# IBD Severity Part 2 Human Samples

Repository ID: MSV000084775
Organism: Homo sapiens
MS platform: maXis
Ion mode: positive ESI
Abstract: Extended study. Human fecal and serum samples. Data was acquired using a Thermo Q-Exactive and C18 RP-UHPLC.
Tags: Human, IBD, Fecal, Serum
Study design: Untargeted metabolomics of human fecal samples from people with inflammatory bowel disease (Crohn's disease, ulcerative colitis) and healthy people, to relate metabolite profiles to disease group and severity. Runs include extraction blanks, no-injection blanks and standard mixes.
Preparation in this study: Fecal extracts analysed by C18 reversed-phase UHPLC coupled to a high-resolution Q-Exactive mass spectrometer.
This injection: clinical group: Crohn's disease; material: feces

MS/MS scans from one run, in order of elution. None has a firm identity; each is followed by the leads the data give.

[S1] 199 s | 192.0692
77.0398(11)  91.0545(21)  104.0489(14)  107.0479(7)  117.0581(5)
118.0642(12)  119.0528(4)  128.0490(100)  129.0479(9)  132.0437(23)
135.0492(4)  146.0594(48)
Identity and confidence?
Probably not a sample metabolite as such: calcium adduct ion, CaC7H12N4+.

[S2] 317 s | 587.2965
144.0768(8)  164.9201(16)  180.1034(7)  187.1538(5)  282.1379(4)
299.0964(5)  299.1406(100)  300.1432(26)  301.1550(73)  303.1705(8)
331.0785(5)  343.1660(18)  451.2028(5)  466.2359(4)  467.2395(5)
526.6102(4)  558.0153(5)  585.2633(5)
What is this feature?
Best ion formula, uncertain: C33H39N4O6+.
Structure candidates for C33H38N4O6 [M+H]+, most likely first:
  C=CC1=C(C)C(=O)NC1=Cc1[nH]c(Cc2[nH]c(CC3=NC(=O)C(CC)=C3C)c(C)c2CCC(=O)O)c(CCC(=O)O)c1C: 24%
  other: 76%

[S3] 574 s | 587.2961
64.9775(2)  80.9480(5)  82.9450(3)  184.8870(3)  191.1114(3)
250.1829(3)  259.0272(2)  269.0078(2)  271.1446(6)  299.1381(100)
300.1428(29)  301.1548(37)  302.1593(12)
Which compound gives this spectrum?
Best ion formula, uncertain: C33H39N4O6+. Class: Tetrapyrroles and derivatives.

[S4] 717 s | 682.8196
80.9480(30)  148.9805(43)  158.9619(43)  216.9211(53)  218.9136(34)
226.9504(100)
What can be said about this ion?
Reads as inorganic or metal-containing ion.

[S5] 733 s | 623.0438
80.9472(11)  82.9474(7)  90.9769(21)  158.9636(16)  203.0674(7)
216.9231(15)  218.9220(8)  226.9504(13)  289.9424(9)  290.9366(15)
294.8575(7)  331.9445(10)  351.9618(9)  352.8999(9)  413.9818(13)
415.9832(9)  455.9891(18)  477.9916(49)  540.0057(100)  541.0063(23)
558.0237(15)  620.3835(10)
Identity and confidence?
Reads as inorganic or metal-containing ion. A better scan would help confirm this.

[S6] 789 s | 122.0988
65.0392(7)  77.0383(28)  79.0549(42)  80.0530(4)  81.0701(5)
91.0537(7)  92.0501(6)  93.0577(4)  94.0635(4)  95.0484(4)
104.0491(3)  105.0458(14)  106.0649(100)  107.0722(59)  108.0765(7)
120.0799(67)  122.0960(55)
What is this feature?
Likely formula C8H11N ([M+H]+, ion C8H12N+).
Structure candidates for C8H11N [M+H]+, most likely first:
  2,4,6-Trimethylpyridine, Cc1cc(C)nc(C)c1: 25%
  2,4-Dimethylaniline, Cc1ccc(N)c(C)c1: 7%
  N,N-Dimethylaniline, CN(C)c1ccccc1: 4%
  other: 64%

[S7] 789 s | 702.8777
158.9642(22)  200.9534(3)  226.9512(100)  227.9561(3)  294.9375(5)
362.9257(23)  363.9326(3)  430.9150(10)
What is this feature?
Probably not a sample metabolite as such: salt cluster ion, C10O10F15Na6+.

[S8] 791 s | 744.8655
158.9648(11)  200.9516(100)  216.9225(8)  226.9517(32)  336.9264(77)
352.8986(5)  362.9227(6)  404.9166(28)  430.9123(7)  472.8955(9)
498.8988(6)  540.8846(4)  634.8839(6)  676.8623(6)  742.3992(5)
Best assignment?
Probably not a sample metabolite as such: salt cluster ion, C8H13O22PNa11+.

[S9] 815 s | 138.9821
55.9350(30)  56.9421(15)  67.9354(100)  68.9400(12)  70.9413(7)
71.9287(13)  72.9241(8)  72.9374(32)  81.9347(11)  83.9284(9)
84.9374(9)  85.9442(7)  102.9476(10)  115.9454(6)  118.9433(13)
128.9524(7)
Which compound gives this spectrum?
Reads as inorganic or metal-containing ion.
